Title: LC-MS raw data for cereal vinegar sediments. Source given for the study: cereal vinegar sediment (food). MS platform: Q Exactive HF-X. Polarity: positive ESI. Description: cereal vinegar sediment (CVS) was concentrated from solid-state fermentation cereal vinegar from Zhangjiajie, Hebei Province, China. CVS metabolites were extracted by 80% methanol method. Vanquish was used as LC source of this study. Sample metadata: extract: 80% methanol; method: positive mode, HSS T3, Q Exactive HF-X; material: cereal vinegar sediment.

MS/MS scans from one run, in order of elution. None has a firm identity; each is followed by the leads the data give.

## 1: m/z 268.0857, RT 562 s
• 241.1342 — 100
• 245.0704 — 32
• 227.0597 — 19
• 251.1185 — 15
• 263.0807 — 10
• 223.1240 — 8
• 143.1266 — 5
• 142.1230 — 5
Likely calcium adduct ion: CaC12H17N2ONa+.

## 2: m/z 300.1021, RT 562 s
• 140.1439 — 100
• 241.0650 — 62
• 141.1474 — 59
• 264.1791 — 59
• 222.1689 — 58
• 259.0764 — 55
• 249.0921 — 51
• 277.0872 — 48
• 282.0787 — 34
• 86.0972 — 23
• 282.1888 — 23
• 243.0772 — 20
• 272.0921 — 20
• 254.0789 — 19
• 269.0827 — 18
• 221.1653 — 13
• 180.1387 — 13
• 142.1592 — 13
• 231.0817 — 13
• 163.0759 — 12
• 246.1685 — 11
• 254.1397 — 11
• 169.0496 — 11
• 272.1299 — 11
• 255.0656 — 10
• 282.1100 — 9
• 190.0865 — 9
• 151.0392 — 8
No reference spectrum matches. Formula: undetermined. Fragments with one fitting formula: 151.0392 C8H7O3+, 86.0972 C5H12N+.

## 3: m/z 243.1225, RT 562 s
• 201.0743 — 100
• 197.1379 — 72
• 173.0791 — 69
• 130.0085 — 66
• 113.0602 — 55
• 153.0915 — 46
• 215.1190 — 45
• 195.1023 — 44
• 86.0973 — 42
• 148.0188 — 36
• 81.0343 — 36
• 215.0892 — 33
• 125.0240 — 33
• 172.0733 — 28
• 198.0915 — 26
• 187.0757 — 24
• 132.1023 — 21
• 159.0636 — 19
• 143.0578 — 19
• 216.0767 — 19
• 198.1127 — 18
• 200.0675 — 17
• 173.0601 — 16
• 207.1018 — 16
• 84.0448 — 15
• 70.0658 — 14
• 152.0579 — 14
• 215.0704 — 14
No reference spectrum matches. Formula: undetermined. Losses from the precursor: 2 H2O to 207.1018. Fragments with one fitting formula: 132.1023 C6H14NO2+, 125.0240 C6H5O3+, 113.0602 C6H9O2+, 86.0973 C5H12N+, 84.0448 C4H6NO+, 81.0343 C5H5O+, 70.0658 C4H8N+.

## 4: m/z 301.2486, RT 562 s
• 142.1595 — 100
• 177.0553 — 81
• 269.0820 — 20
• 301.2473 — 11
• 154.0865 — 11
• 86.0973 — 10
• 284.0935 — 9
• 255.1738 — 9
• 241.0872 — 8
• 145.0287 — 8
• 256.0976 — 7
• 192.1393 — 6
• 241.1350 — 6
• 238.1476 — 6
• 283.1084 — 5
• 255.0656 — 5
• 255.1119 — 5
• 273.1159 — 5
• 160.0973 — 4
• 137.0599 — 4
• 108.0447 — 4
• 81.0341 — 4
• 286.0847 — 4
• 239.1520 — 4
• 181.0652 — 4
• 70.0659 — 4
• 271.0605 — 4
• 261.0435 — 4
Best ion formula, uncertain: C16H33N2O3+. Class: Carboxylic acids and derivatives.
Peak formulas, by exact mass: m/z 81.0341 C5H5O+; m/z 86.0973 C5H12N+; m/z 108.0447 C6H6NO+; m/z 137.0599 C8H9O2+; m/z 142.1595 C9H20N+; m/z 154.0865 C8H12NO2+; m/z 160.0973 C7H14NO3+; m/z 301.2473 precursor

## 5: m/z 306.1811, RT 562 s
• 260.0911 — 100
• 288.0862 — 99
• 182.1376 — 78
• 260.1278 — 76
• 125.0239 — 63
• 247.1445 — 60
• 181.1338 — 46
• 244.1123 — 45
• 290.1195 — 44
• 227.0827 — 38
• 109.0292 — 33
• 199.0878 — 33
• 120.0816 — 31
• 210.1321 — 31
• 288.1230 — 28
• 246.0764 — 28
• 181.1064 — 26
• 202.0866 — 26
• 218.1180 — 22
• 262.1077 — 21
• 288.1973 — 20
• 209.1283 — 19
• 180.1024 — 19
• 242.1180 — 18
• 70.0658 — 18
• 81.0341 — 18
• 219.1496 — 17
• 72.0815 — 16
Best ion formula, uncertain: C16H24N3O3+. This ion alone may not settle the call.

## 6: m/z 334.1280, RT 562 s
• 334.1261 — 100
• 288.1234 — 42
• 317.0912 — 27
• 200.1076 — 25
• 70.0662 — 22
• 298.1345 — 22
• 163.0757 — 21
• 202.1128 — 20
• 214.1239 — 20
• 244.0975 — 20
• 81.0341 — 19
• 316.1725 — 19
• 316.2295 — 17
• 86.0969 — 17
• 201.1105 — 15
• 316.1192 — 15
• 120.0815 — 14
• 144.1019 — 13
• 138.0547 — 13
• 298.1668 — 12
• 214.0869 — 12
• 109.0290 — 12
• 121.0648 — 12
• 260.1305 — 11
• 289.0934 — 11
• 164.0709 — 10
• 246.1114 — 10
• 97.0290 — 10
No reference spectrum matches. Formula: undetermined. Losses from the precursor: H2O to 316.1192, CH2O2 to 288.1234. Fragments with one fitting formula: 120.0815 C8H10N+, 109.0290 C6H5O2+, 97.0290 C5H5O2+, 86.0969 C5H12N+, 81.0341 C5H5O+.

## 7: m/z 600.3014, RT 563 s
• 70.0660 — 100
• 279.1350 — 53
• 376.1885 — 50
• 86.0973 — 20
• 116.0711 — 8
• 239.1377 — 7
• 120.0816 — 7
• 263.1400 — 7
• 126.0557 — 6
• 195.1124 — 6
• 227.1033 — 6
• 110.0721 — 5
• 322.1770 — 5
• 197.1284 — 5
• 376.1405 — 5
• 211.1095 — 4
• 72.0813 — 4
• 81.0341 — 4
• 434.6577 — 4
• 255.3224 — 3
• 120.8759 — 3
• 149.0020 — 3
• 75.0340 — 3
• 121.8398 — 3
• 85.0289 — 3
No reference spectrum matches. Formula: undetermined. Fragments with one fitting formula: 126.0557 C6H8NO2+, 120.0816 C8H10N+, 116.0711 C5H10NO2+, 110.0721 C5H8N3+, 86.0973 C5H12N+, 70.0660 C4H8N+.

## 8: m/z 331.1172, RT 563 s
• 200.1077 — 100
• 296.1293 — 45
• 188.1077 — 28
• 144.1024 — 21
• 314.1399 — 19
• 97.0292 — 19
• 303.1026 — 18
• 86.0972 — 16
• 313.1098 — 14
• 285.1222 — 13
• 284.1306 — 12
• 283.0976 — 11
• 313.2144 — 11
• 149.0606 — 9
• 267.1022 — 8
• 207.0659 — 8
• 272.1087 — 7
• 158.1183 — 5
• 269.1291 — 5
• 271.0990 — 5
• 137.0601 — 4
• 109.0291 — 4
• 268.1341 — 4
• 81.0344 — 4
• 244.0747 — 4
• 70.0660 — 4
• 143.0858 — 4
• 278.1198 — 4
Likely calcium adduct ion: CaC13H22N3O3Na+.

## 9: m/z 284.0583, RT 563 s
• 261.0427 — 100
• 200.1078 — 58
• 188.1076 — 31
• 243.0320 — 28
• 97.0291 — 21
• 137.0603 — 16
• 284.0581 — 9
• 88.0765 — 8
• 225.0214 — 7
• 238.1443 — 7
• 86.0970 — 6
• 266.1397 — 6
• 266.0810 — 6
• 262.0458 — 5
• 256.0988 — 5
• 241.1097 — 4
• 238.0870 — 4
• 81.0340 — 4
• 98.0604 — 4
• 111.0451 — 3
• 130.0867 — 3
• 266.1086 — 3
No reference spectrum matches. Formula: undetermined. Fragments with one fitting formula: 137.0603 C8H9O2+, 97.0291 C5H5O2+, 88.0765 C4H10NO+.

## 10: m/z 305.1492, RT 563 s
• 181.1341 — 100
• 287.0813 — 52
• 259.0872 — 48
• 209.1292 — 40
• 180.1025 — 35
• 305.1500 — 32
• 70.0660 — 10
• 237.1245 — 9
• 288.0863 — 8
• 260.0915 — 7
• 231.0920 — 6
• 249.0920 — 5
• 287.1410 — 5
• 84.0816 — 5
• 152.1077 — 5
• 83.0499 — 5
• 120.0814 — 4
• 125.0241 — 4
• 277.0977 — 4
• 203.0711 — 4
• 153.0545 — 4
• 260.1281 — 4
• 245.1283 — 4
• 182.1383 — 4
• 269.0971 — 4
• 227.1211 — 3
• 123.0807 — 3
C16H21N2O4+; most likely C16H20N2O4 as [M+H]+. No structure assigned.
Peak formulas, by exact mass: m/z 70.0660 C4H8N+; m/z 83.0499 C5H7O+; m/z 84.0816 C5H10N+; m/z 120.0814 C8H10N+; m/z 125.0241 C6H5O3+; m/z 152.1077 C9H14NO+; m/z 180.1025 C10H14NO2+; m/z 181.1341 C10H17N2O+; m/z 209.1292 C11H17N2O2+ loss of C5H4O2; m/z 237.1245 C12H17N2O3+ loss of C4H4O; m/z 287.1410 C16H19N2O3+ loss of H2O; m/z 305.1500 precursor

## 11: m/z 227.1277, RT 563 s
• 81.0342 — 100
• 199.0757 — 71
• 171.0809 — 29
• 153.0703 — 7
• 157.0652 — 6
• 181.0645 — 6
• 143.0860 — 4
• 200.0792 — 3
C12H19O4+; most likely C12H18O4 as [M+H]+. No structure assigned.
Peak formulas, by exact mass: m/z 81.0342 C5H5O+; m/z 143.0860 C11H11+ loss of CH8O4; m/z 157.0652 C11H9O+ loss of CH10O3

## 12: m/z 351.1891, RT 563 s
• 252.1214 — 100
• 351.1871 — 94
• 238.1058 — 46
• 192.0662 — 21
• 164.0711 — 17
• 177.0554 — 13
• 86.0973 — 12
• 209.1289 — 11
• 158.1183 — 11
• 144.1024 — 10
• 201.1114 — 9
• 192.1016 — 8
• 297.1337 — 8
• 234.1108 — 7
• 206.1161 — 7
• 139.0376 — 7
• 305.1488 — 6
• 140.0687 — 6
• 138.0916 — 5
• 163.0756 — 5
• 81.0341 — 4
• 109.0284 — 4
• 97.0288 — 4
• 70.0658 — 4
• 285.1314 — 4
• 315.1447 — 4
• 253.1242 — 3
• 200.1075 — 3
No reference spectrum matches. Formula: undetermined. Fragments with one fitting formula: 158.1183 C8H16NO2+, 144.1024 C7H14NO2+, 86.0973 C5H12N+.

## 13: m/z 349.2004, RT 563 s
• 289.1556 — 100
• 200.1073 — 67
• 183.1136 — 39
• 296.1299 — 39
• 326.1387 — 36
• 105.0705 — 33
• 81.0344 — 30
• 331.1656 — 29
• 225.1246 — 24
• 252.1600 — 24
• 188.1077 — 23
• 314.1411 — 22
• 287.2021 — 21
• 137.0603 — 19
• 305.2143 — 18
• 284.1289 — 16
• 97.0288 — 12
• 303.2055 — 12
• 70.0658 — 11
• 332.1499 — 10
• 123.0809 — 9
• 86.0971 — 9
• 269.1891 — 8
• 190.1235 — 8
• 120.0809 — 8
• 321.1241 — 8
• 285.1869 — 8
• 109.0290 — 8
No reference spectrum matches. Formula: undetermined. Fragments with one fitting formula: 123.0809 C8H11O+, 120.0809 C8H10N+, 109.0290 C6H5O2+, 105.0705 C8H9+, 97.0288 C5H5O2+, 86.0971 C5H12N+, 81.0344 C5H5O+, 70.0658 C4H8N+.

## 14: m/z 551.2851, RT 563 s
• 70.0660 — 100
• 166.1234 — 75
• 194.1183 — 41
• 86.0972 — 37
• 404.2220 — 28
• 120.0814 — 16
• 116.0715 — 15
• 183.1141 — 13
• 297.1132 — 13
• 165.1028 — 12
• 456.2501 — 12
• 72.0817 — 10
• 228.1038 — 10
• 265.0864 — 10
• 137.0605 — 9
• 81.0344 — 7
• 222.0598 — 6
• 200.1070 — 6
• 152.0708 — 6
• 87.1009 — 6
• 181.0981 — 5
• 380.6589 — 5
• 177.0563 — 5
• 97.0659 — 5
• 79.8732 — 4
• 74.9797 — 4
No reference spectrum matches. Formula: undetermined. Fragments with one fitting formula: 166.1234 C10H16NO+, 165.1028 C9H13N2O+, 152.0708 C8H10NO2+, 137.0605 C8H9O2+, 120.0814 C8H10N+, 116.0715 C5H10NO2+, 86.0972 C5H12N+, 70.0660 C4H8N+.

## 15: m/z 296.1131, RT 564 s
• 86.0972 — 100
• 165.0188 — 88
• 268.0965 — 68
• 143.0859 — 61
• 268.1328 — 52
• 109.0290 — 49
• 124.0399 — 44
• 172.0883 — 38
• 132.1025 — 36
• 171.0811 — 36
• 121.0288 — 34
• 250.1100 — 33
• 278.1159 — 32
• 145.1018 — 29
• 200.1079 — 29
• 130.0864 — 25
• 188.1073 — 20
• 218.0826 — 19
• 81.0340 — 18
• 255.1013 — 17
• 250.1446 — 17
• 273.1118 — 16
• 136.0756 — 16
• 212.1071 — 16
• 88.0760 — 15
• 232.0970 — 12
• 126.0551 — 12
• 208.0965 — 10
C14H18NO6+; most likely C14H17NO6 as [M+H]+. No structure assigned.
Peak formulas, by exact mass: m/z 81.0340 C5H5O+; m/z 86.0972 C5H12N+; m/z 88.0760 C4H10NO+; m/z 109.0290 C6H5O2+; m/z 121.0288 C7H5O2+; m/z 124.0399 C6H6NO2+; m/z 126.0551 C6H8NO2+; m/z 130.0864 C6H12NO2+; m/z 132.1025 C6H14NO2+; m/z 136.0756 C8H10NO+; m/z 143.0859 C11H11+; m/z 145.1018 C11H13+; m/z 165.0188 C8H5O4+; m/z 171.0811 C12H11O+; m/z 172.0883 C12H12O+•; m/z 188.1073 C12H14NO+; m/z 200.1079 C13H14NO+ loss of CH4O5; m/z 218.0826 C12H12NO3+ loss of C2H6O3; m/z 232.0970 C13H14NO3+ loss of CH2O2 + H2O
